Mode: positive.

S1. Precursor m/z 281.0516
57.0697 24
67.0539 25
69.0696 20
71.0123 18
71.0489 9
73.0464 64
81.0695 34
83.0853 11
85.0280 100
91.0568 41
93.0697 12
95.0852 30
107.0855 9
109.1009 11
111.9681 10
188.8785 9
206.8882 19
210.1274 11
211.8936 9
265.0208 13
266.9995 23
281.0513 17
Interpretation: No confident formula. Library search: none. Retention 844 s.

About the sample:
Run type: blank
Method: Orbitrap ID-X, LC-MS/MS
Title: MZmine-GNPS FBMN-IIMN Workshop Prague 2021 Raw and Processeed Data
